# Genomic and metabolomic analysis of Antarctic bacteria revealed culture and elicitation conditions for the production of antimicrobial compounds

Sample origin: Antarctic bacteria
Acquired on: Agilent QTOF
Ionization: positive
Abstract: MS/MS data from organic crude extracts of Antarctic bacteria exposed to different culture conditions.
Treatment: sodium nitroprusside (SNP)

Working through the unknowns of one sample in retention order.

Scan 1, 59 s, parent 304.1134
115.035 14 C3H8NaO3+
212.065 3
274.051 1
278.023 1
304.114 100 precursor
ID: Tentative composition C14H19NNaO5+. A better scan would help confirm this. (p = 0.79)

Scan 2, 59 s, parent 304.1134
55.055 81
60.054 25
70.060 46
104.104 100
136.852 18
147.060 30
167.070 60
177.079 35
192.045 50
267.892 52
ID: Tentative composition C14H19NNaO5+. A better scan would help confirm this. Much of the strong signal is not assigned to this ion.

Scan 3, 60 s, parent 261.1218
70.063 16 C4H8N+
86.059 12 C4H8NO+
114.051 4
120.081 23 C8H10N+
136.078 7
160.110 4 C11H14N+
215.120 8
216.119 4
233.124 8
261.123 100 precursor
ID: [M+H]+ of C14H16N2O3; a weak lead is cyclo(tyrosyl-prolyl), O=C1NC(Cc2ccc(O)cc2)C(=O)N2CCCC12 or something close to it. Likely class: Carboxylic acids and derivatives. A better scan would help confirm this. (p = 0.52).
Ranked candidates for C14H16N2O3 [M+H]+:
cyclo(tyrosyl-prolyl), O=C1NC(Cc2ccc(O)cc2)C(=O)N2CCCC12 0.52
cyclo(-L-Phe-D-6-Hyp), O=C1C(Cc2ccccc2)N=C(O)C2(O)CCCN12 0.17
cyclo(Phe-4-Hyp), O=C1C(Cc2ccccc2)N=C(O)C2CC(O)CN12 0.15
3S-hydroxylcyclo(S-Pro-S-Phe), O=C1NC(Cc2ccccc2)C(=O)N2C(O)CCC12 0.03
something else 0.13

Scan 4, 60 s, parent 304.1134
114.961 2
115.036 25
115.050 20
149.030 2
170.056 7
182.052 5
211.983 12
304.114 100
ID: Tentative composition C14H19NNaO5+. A better scan would help confirm this.

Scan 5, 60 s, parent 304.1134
84.961 14
107.050 14 C7H7O+
115.036 100 C3H8NaO3+
116.038 5
158.131 6
201.042 20
203.119 9
205.028 13
274.046 6
279.028 12
ID: Tentative composition C14H19NNaO5+. A better scan would help confirm this. (p = 0.79)

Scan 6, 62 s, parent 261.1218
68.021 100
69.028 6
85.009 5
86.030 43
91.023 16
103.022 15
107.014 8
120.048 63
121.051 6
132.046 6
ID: Ion formula C14H17N2O3+; adduct and structure open. A better scan would help confirm this. Much of the strong signal is not assigned to this ion.

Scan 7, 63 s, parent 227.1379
68.053 4
86.062 8
86.097 7 C5H12N+
114.074 4
127.057 4
153.133 2
180.131 1
181.098 14 C9H13N2O2+ (C2H6O lost)
182.118 5 C10H16NO2+ (CH3NO lost)
227.140 100 precursor
ID: Tentative composition C11H19N2O3+. (p = 0.54)

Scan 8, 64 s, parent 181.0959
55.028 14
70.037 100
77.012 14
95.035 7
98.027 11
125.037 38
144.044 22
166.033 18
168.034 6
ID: Ion formula C9H13N2O2+; adduct and structure open. A better scan would help confirm this. Much of the strong signal is not assigned to this ion.

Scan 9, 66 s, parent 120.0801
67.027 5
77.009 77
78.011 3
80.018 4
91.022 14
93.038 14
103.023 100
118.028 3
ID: Tentative composition C8H10N+. Much of the strong signal is not assigned to this ion.

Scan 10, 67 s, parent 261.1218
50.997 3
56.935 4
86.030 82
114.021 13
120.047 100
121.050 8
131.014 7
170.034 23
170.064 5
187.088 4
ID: Ion formula C14H17N2O3+; adduct and structure open. A better scan would help confirm this. Much of the strong signal is not assigned to this ion.

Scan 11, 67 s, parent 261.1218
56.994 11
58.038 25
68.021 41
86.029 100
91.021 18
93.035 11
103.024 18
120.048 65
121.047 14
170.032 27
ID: Ion formula C14H17N2O3+; adduct and structure open. A better scan would help confirm this. Much of the strong signal is not assigned to this ion.

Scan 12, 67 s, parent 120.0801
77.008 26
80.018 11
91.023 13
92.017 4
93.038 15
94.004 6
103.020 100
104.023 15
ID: Tentative composition C8H10N+.

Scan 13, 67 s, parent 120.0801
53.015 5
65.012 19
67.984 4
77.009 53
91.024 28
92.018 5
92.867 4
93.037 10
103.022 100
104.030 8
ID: Tentative composition C8H10N+. Much of the strong signal is not assigned to this ion.

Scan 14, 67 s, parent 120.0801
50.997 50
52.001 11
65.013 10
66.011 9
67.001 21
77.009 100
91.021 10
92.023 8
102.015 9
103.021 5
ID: Tentative composition C8H10N+. A better scan would help confirm this. Much of the strong signal is not assigned to this ion.

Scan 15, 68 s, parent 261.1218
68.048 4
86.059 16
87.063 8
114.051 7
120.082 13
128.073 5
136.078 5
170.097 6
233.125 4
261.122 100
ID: Ion formula C14H17N2O3+; adduct and structure open.

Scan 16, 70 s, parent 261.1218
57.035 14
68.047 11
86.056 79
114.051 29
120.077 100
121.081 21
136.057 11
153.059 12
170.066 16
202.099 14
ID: Ion formula C14H17N2O3+; adduct and structure open. A better scan would help confirm this. Much of the strong signal is not assigned to this ion.

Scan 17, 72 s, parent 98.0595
53.037 16 C4H5+ (CH3NO lost)
56.940 5
68.053 7
69.055 21
70.065 100 C4H8N+ (CO lost)
71.066 18
72.077 6
81.030 7
82.062 19
98.058 15
ID: Ion formula C5H8NO+; adduct and structure open. A better scan would help confirm this. (p = 0.98)

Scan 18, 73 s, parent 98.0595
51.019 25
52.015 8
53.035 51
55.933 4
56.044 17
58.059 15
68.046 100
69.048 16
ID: Tentative composition C5H8NO+. Much of the strong signal is not assigned to this ion.

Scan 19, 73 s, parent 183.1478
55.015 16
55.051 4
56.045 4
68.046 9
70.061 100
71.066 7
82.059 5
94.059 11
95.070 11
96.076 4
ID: Ion formula C10H19N2O+; adduct and structure open. A better scan would help confirm this. Much of the strong signal is not assigned to this ion.

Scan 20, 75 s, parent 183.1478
55.015 5
70.063 16 C4H8N+
127.083 7
138.127 51 C9H16N+ (CH3NO lost)
139.133 6
140.141 11
155.156 15
156.097 6
156.153 5
183.147 100 precursor
ID: Ion formula C10H19N2O+; adduct and structure open. Likely class: Carboxylic acids and derivatives. A better scan would help confirm this. (p = 0.92)

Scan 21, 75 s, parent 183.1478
58.062 8
70.064 100 C4H8N+
71.067 6
72.043 30 C3H6NO+
72.077 17
84.081 10 C5H10N+ (C5H9NO lost)
111.060 8
127.083 16
138.125 62
139.134 8
ID: Ion C10H19N2O+, likely [M+H]+ of C10H18N2O; structure open. A better scan would help confirm this. (p = 0.82)

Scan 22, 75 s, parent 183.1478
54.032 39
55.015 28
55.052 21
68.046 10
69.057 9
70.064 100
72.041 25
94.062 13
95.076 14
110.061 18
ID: Ion formula C10H19N2O+; adduct and structure open. A better scan would help confirm this. Much of the strong signal is not assigned to this ion.

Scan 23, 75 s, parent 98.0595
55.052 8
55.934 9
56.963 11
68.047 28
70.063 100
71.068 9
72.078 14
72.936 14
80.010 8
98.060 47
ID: Ion formula C5H8NO+; adduct and structure open. A better scan would help confirm this.

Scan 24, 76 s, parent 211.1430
70.065 8 C4H8N+
72.078 6
83.048 6 C5H7O+
86.095 21 C5H12N+
138.123 3
152.105 6
155.149 10
183.149 6 C10H19N2O+ (CO lost)
185.162 3
211.143 100 precursor
ID: Ion C11H19N2O2+, likely [M+H]+ of C11H18N2O2; structure open. Likely class: Carboxylic acids and derivatives. (p = 0.85).
Ranked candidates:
Cyclo(proline-leucine), CC(C)CC1NC(=O)C2CCCN2C1=O as [M+H]+ 0.29
Pro-ile, CCC(C)C(NC(=O)C1CCCN1)C(=O)O as [M+H-H2O]+ 0.04
something else 0.67

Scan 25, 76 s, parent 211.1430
56.963 7
57.069 15 C4H9+
70.064 100 C4H8N+
71.064 7
73.083 11
84.040 8
86.093 5
122.085 5
129.070 6 C10H9+ (CH10N2O2 lost)
179.060 7
ID: Ion C11H19N2O2+, likely [M+H]+ of C11H18N2O2; structure open. Likely class: Carboxylic acids and derivatives. (p = 0.86).
Ranked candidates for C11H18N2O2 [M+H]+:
Cyclo(proline-leucine), CC(C)CC1NC(=O)C2CCCN2C1=O 0.39
something else 0.61

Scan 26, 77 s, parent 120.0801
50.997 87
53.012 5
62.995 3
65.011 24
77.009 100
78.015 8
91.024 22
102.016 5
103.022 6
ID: Tentative composition C8H10N+. A better scan would help confirm this. Much of the strong signal is not assigned to this ion.

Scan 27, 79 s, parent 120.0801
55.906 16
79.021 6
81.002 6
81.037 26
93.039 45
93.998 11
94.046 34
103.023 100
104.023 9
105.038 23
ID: Tentative composition C8H10N+. A better scan would help confirm this.

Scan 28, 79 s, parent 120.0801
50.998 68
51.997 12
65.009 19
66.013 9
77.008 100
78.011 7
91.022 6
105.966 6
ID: Tentative composition C8H10N+. A better scan would help confirm this. Much of the strong signal is not assigned to this ion.

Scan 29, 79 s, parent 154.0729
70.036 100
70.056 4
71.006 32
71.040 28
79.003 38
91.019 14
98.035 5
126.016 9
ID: Tentative composition C5H8N5O+. A better scan would help confirm this. Much of the strong signal is not assigned to this ion.

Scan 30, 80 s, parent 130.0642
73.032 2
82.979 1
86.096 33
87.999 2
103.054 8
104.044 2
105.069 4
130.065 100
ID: Ion formula C9H8N+; adduct and structure open. A better scan would help confirm this.
